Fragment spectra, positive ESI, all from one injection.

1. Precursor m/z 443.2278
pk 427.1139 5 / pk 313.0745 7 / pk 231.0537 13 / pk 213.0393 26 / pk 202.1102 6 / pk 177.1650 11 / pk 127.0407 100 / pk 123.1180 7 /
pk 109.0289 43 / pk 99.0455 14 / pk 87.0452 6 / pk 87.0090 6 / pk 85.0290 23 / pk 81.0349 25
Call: Tentative composition C22H35O9+. Another ion of the same compound would help confirm this. It comes off at 186 s.

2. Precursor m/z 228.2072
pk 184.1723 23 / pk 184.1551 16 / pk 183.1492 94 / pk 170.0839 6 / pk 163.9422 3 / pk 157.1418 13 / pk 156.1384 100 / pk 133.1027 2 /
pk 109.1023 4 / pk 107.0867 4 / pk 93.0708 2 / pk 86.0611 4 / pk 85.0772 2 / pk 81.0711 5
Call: Tentative composition C12H26N3O+. This scan alone may not settle the call. Estimated probability 0.84. It comes off at 176 s.
Fragment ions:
  107.0867: C8H11+
  109.1023: C8H13+
  156.1384: C9H18NO+ (C3H8N2 lost)
  183.1492: C10H19N2O+ (C2H7N lost)

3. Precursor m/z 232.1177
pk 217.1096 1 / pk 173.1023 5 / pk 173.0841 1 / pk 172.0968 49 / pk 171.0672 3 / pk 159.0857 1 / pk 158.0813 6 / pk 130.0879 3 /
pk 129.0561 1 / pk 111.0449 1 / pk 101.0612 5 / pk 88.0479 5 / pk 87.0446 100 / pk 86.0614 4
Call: [M+H]+ of C10H17NO5; best candidate, uncertain: 2-[acetyl(2-acetyloxyethyl)amino]ethyl acetate, CC(=O)OCCN(CCOC(C)=O)C(C)=O. Estimated probability 0.52. It comes off at 169 s.
Candidates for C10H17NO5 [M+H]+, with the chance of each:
  52% 2-[acetyl(2-acetyloxyethyl)amino]ethyl acetate, CC(=O)OCCN(CCOC(C)=O)C(C)=O
  48% something else
Fragment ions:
  87.0446: C4H7O2+
  158.0813: C7H12NO3+ (C3H6O2 lost)
  172.0968: C8H14NO3+ (C2H4O2 lost)

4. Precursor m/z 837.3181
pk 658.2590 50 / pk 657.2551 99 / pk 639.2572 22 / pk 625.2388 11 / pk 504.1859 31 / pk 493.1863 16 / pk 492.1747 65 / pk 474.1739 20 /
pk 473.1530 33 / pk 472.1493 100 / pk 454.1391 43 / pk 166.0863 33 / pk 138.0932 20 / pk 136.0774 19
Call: Ion C41H49N4O15+, likely [M+H]+ of C41H48N4O15; structure open. Estimated probability 0.79. It comes off at 184 s.
Fragment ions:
  166.0863: C9H12NO2+
  639.2572: C33H39N2O11+
  658.2590: C39H36N3O7+

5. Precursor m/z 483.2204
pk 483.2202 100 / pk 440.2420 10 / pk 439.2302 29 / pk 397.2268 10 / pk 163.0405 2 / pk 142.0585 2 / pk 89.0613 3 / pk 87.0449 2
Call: Ion C22H36NaO10+, likely [M+Na]+ of C22H36O10; structure open. This scan alone may not settle the call. Estimated probability 0.79. It comes off at 186 s.
Fragment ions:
  87.0449: C4H7O2+
  439.2302: C21H36NaO8+ (CO2 lost)
  483.2202: precursor

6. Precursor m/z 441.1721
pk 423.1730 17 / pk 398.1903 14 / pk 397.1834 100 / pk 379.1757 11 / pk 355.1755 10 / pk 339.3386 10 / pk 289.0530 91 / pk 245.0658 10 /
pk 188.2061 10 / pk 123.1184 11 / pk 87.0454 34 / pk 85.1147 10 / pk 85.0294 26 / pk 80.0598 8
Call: Losses from the precursor: CO2 to 397.1834. Small ions: 85.0294 C4H5O2+. It comes off at 167 s.

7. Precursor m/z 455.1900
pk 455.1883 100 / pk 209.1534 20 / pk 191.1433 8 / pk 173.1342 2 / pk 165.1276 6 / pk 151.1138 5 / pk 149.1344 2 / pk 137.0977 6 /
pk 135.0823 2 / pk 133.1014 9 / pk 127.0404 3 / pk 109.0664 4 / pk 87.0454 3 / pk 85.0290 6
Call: [M+Na]+ of C20H32O10; best candidate, uncertain: 1,4,7,14,17,20-hexaoxacyclohexacosane-8,13,21,26-tetrone, O=C1CCCCC(=O)OCCOCCOC(=O)CCCCC(=O)OCCOCCO1. Another ion of the same compound would help confirm this. Estimated probability 0.66. It comes off at 173 s.
Fragment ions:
  85.0290: C4H5O2+
  133.1014: C10H13+
  165.1276: C11H17O+
  191.1433: C13H19O+
  209.1534: C13H21O2+
  455.1883: precursor

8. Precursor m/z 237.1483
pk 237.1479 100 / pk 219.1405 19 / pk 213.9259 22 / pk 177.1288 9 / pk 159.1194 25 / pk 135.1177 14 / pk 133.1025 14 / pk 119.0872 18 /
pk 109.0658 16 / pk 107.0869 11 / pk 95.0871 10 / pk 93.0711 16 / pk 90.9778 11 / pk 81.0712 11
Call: The ion is C14H21O3+. It comes off at 190 s.

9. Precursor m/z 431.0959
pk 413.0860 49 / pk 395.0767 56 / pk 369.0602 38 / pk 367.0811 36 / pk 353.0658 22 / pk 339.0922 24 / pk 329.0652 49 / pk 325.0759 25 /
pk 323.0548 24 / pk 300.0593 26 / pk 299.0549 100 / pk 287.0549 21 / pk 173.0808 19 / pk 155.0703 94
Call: Ion C21H19O10+, likely [M+H]+ of C21H18O10; structure open. Estimated probability 0.86. It comes off at 166 s.
Candidates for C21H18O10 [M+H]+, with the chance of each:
  12% Derhamnosylmaysin, CC1OC(c2c(O)cc3oc(-c4ccc(O)c(O)c4)cc(=O)c3c2O)C(O)C(O)C1=O
  88% something else
Fragment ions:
  155.0703: C8H11O3+
  287.0549: C15H11O6+
  299.0549: C16H11O6+
  323.0548: C18H11O6+
  329.0652: C17H13O7+
  353.0658: C19H13O7+ (C2H6O3 lost)
  367.0811: C20H15O7+ (CH2O2 + H2O lost)
  369.0602: C19H13O8+ (C2H6O2 lost)
  395.0767: C21H15O8+ (2 H2O lost)
  413.0860: C21H17O9+ (H2O lost)

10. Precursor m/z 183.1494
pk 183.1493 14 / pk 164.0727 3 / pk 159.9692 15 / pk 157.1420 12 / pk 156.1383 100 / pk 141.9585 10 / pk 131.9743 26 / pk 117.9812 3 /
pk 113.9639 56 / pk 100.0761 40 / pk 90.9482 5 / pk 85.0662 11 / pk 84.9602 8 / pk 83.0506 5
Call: Ion C10H19N2O+, likely [M+H]+ of C10H18N2O; structure open. This scan alone may not settle the call. Estimated probability 0.93. It comes off at 174 s.
Fragment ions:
  100.0761: C5H10NO+ (C5H9N lost)
  156.1383: C9H18NO+ (HCN lost)
  183.1493: precursor

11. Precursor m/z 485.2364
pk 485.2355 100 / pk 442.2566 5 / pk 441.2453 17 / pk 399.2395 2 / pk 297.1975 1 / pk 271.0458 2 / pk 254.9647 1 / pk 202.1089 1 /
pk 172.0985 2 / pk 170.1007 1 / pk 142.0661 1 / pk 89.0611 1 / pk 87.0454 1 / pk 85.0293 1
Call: Small ions: 142.0661 C10H8N+, 85.0293 C4H5O2+. It comes off at 177 s.

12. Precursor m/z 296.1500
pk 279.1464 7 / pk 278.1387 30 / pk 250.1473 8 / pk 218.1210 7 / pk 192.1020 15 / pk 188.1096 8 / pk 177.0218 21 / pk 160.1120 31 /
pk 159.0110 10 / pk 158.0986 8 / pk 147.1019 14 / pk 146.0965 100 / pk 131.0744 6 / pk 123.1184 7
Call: Tentative composition C15H22NO5+. Estimated probability 0.54. It comes off at 181 s.
Candidates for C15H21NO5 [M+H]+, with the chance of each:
  26% COCC(=O)N(c1c(C)cccc1CO)C(C)C(=O)OC
  74% something else
Fragment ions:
  146.0965: C10H12N+
  160.1120: C11H14N+
  192.1020: C11H14NO2+
  278.1387: C15H20NO4+ (H2O lost)

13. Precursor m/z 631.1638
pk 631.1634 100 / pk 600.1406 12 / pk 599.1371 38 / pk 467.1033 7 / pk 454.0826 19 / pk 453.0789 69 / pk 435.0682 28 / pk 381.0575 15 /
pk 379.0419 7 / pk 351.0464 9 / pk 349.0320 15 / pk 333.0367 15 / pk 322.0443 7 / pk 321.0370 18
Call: [M+Na]+ of C28H32O15; a weak lead is COc1cc2oc(-c3ccc(O)c(O)c3)cc(=O)c2c(O)c1C1OC(CO)C(O)C(O)C1OC1OC(C)C(O)C(O)C1O or something close to it. Estimated probability 0.50. It comes off at 184 s.
Fragment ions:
  321.0370: C16H10NaO6+
  322.0443: C16H11NaO6+•
  333.0367: C17H10NaO6+
  349.0320: C17H10NaO7+
  379.0419: C18H12NaO8+
  381.0575: C18H14NaO8+
  435.0682: C21H16NaO9+
  453.0789: C21H18NaO10+
  599.1371: C27H28NaO14+ (CH4O lost)
  631.1634: precursor

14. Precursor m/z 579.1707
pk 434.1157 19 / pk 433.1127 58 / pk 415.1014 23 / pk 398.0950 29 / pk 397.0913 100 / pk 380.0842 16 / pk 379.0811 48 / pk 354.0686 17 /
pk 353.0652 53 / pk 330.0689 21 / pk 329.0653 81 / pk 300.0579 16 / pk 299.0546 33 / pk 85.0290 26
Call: [M+H]+ of C27H30O14; a weak lead is CC1OC(OC2C(c3c(O)cc4oc(-c5ccc(O)c(O)c5)cc(=O)c4c3O)OC(C)C(O)C2O)C(O)C(O)C1O or something close to it. Estimated probability 0.51. It comes off at 165 s.
Candidates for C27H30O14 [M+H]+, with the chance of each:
  10% CC1OC(OC2C(c3c(O)cc4oc(-c5ccc(O)c(O)c5)cc(=O)c4c3O)OC(C)C(O)C2O)C(O)C(O)C1O
  90% something else
Fragment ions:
  85.0290: C4H5O2+
  299.0546: C16H11O6+
  329.0653: C17H13O7+
  353.0652: C19H13O7+
  397.0913: C21H17O8+
  415.1014: C21H19O9+
  433.1127: C21H21O10+

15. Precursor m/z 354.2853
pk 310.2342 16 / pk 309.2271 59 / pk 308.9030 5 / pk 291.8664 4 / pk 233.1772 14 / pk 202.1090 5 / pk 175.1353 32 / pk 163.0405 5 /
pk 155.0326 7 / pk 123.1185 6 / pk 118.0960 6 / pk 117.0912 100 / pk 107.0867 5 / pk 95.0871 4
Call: The ion is C17H40NO6+. This scan alone may not settle the call. Estimated probability 0.97. It comes off at 173 s.
Fragment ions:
  107.0867: C8H11+
  117.0912: C6H13O2+
  175.1353: C12H17N+•
  309.2271: C15H33O6+ (C2H7N lost)

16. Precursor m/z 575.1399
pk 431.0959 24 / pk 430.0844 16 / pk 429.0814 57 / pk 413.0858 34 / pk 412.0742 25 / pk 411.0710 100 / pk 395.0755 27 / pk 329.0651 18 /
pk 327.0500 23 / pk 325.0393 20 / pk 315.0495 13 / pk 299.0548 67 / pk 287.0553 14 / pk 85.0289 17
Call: Ion C27H27O14+, likely [M+H]+ of C27H26O14; structure open. Estimated probability 0.85. It comes off at 185 s.
Fragment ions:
  85.0289: C4H5O2+
  287.0553: C15H11O6+
  299.0548: C16H11O6+
  315.0495: C16H11O7+
  327.0500: C17H11O7+
  329.0651: C17H13O7+
  395.0755: C21H15O8+
  411.0710: C21H15O9+
  413.0858: C21H17O9+
  429.0814: C21H17O10+

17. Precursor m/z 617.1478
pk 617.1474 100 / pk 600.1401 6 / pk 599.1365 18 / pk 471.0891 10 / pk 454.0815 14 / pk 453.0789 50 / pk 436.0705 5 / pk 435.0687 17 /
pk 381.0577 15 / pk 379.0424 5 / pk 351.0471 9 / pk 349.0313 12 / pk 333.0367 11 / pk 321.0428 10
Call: Likely 2''-O-rhamnosylisoorietin, CC1OC(OC2C(c3c(O)cc4oc(-c5ccc(O)c(O)c5)cc(=O)c4c3O)OC(CO)C(O)C2O)C(O)C(O)C1O or a close isomer (C27H30O15, [M+Na]+). Estimated probability 0.85. It comes off at 169 s.
Candidates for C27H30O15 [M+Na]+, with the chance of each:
  33% 2''-O-rhamnosylisoorietin, CC1OC(OC2C(c3c(O)cc4oc(-c5ccc(O)c(O)c5)cc(=O)c4c3O)OC(CO)C(O)C2O)C(O)C(O)C1O
  4% Orientin 2''-O-rhamnoside, CC1OC(OC2C(c3c(O)cc(O)c4c(=O)cc(-c5ccc(O)c(O)c5)oc34)OC(CO)C(O)C2O)C(O)C(O)C1O
  63% something else
Fragment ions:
  321.0428: C9H14NaO11+
  333.0367: C17H10NaO6+
  349.0313: C17H10NaO7+
  351.0471: C17H12NaO7+
  379.0424: C18H12NaO8+
  381.0577: C18H14NaO8+
  435.0687: C21H16NaO9+
  453.0789: C21H18NaO10+
  471.0891: C21H20NaO11+
  599.1365: C27H28NaO14+ (H2O lost)
  617.1474: precursor

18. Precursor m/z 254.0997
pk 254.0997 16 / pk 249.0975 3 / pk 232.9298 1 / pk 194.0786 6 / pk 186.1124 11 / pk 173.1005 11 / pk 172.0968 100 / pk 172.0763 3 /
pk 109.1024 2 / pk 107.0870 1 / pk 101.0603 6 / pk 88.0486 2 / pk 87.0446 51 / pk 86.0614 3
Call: [M+Na]+ of C10H17NO5; best candidate, uncertain: 2-[acetyl(2-acetyloxyethyl)amino]ethyl acetate, CC(=O)OCCN(CCOC(C)=O)C(C)=O. Estimated probability 0.65. It comes off at 170 s.
Candidates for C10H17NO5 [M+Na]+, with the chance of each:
  65% 2-[acetyl(2-acetyloxyethyl)amino]ethyl acetate, CC(=O)OCCN(CCOC(C)=O)C(C)=O
  35% something else
Fragment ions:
  87.0446: C4H7O2+
  101.0603: C5H9O2+
  172.0968: C8H14NO3+ (C2H3NaO2 lost)
  186.1124: C9H16NO3+ (CHNaO2 lost)
  194.0786: C8H13NNaO3+ (C2H4O2 lost)
  254.0997: precursor

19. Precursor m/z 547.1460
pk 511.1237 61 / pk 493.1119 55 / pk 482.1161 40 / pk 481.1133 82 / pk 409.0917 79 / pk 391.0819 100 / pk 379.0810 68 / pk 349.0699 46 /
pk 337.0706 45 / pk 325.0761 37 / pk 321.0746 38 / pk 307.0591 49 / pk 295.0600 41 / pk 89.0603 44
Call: The ion is C26H27O13+. Estimated probability 1.00. It comes off at 182 s.
Fragment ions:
  89.0603: C4H9O2+
  295.0600: C17H11O5+
  325.0761: C11H17O11+
  337.0706: C19H13O6+
  349.0699: C20H13O6+
  379.0810: C21H15O7+
  409.0917: C22H17O8+
  481.1133: C25H21O10+ (CH6O3 lost)
  493.1119: C26H21O10+ (3 H2O lost)
  511.1237: C26H23O11+ (2 H2O lost)

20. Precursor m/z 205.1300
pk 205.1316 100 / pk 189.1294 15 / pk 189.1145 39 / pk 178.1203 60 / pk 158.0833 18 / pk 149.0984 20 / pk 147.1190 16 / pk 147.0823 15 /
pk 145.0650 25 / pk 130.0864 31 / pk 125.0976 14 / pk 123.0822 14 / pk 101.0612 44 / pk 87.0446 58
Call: Tentative composition C10H18N2NaO+. This scan alone may not settle the call. Some main peaks are unassigned, so the spectrum may be mixed. It comes off at 170 s.

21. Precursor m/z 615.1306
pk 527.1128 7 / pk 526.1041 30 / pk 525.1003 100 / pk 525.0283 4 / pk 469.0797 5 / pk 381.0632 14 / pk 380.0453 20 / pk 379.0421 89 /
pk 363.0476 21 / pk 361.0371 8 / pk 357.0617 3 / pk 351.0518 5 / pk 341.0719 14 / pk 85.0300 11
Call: Ion C27H28NaO15+, likely [M+Na]+ of C27H28O15; structure open. Another ion of the same compound would help confirm this. Estimated probability 0.89. It comes off at 180 s.
Fragment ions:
  351.0518: C19H11O7+
  361.0371: C11H14NaO12+
  363.0476: C18H12NaO7+
  379.0421: C18H12NaO8+
  469.0797: C23H17O11+
  525.1003: C24H22NaO12+ (C3H6O3 lost)

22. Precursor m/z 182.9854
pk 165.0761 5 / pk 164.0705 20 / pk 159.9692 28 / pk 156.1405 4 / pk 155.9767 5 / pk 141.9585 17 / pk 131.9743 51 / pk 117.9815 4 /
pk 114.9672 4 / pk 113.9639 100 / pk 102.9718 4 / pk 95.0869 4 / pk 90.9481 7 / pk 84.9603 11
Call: Likely inorganic or metal-containing ion. Estimated probability 0.80. It comes off at 191 s.

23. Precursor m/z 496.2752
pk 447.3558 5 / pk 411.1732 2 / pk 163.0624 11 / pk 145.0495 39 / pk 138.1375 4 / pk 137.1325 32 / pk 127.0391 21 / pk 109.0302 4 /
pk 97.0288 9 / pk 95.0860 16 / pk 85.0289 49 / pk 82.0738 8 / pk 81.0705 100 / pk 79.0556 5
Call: [M+NH4]+ of C22H38O11; a weak lead is Jasminoside N, CC(C)=CCCC(C)=CCOC1OC(COC2OC(CO)C(O)C(O)C2O)C(O)C(O)C1O or something close to it. Class: Prenol lipids. Estimated probability 0.51. It comes off at 183 s.
Candidates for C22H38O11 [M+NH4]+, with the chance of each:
  12% Jasminoside N, CC(C)=CCCC(C)=CCOC1OC(COC2OC(CO)C(O)C(O)C2O)C(O)C(O)C1O
  9% C=CC(C)(CCC=C(C)C)OC1OC(CO)C(OC2OC(CO)C(O)C(O)C2O)C(O)C1O
  6% CC(C)=CCCC(C)=CCOC1OC(CO)C(OC2OC(CO)C(O)C(O)C2O)C(O)C1O
  3% C=CC(C)(CCC=C(C)C)OC1OC(COC2OC(CO)C(O)C(O)C2O)C(O)C(O)C1O (in silico)
  70% something else
Fragment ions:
  81.0705: C6H9+
  85.0289: C4H5O2+
  95.0860: C7H11+
  97.0288: C5H5O2+
  127.0391: C6H7O3+
  137.1325: C10H17+
  145.0495: C6H9O4+
  163.0624: C9H9NO2+•

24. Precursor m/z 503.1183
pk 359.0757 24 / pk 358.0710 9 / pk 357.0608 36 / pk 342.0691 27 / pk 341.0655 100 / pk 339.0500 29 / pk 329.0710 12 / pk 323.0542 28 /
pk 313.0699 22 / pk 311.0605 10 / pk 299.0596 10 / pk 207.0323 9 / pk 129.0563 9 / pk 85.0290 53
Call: Tentative composition C24H23O12+. Estimated probability 0.62. It comes off at 181 s.
Fragment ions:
  85.0290: C4H5O2+
  311.0605: C10H15O11+
  339.0500: C18H11O7+
  341.0655: C18H13O7+
  357.0608: C18H13O8+
  359.0757: C18H15O8+

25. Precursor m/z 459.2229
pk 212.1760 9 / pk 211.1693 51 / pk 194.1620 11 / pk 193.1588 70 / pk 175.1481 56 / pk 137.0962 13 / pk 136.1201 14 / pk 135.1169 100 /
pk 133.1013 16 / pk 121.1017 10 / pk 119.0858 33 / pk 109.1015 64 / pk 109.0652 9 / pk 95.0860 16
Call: [M+H]+ of C22H34O10; a weak lead is CC1=CC(=O)CC(C)(C)C1CCC(C)OC1OC(COC(=O)CC(=O)O)C(O)C(O)C1O or something close to it. Estimated probability 0.69. It comes off at 179 s.
Candidates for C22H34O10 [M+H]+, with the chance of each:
  69% CC1=CC(=O)CC(C)(C)C1CCC(C)OC1OC(COC(=O)CC(=O)O)C(O)C(O)C1O
  31% something else
Fragment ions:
  95.0860: C7H11+
  109.0652: C7H9O+
  109.1015: C8H13+
  119.0858: C9H11+
  121.1017: C9H13+
  133.1013: C10H13+
  135.1169: C10H15+
  137.0962: C9H13O+
  175.1481: C13H19+
  193.1588: C13H21O+
  211.1693: C13H23O2+

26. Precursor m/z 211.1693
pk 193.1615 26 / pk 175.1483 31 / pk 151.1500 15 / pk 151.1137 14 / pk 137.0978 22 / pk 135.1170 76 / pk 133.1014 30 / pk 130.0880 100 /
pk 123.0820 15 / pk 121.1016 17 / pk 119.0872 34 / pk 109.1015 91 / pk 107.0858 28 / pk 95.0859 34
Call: Ion C13H23O2+, likely [M+H]+ of C13H22O2; structure open. This scan alone may not settle the call. Estimated probability 0.90. It comes off at 167 s.
Fragment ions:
  95.0859: C7H11+
  107.0858: C8H11+
  109.1015: C8H13+
  121.1016: C9H13+ (C4H10O2 lost)
  133.1014: C10H13+ (C3H10O2 lost)
  135.1170: C10H15+ (C3H8O2 lost)
  175.1483: C13H19+ (2 H2O lost)

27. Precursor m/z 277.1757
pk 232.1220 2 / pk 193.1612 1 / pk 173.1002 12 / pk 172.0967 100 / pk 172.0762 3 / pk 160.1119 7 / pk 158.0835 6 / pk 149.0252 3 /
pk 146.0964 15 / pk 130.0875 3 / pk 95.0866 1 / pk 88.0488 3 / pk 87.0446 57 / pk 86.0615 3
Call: Tentative composition C12H25N2O5+. Estimated probability 0.90. It comes off at 185 s.
Fragment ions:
  87.0446: C4H7O2+
  146.0964: C10H12N+
  160.1119: C11H14N+
  172.0967: C8H14NO3+

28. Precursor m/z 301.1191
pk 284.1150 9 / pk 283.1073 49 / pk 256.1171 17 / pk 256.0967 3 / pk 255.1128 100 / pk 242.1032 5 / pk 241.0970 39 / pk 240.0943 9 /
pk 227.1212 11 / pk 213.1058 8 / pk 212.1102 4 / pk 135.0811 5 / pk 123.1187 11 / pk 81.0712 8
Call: Ion C16H17N2O4+, likely [M+H]+ of C16H16N2O4; structure open. Estimated probability 0.82. It comes off at 187 s.
Candidates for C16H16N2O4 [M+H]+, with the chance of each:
  5% C=CC1=C(C)C(=CC2=C(C)C(=CCC(=O)O)C(=O)N2)NC1=O (in silico)
  5% C=CC1=C(C)C(=O)NC1=CC1=C(C)C(=CCC(=O)O)C(=O)N1 (in silico)
  90% something else
Fragment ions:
  135.0811: C9H11O+
  241.0970: C14H13N2O2+ (C2H4O2 lost)
  255.1128: C15H15N2O2+ (CH2O2 lost)
  283.1073: C16H15N2O3+ (H2O lost)

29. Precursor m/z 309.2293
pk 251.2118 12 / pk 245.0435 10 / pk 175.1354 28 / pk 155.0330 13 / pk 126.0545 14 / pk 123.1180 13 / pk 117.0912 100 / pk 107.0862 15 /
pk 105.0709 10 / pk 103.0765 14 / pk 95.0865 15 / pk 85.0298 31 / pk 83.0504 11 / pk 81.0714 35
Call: Ion C15H33O6+, likely [M+H]+ of C15H32O6; structure open. This scan alone may not settle the call. Estimated probability 0.73. It comes off at 174 s.
Fragment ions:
  95.0865: C7H11+
  103.0765: C5H11O2+
  105.0709: C8H9+
  107.0862: C8H11+
  117.0912: C6H13O2+
  123.1180: C9H15+

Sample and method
Organism: Zea mays
MS platform: Q-Exactive
Method: Q-Exactive LC-MS/MS
Health: infected
Project: 3D-Maize I
Keywords: Maize, Metabolomics, LC-MS/MS
Repository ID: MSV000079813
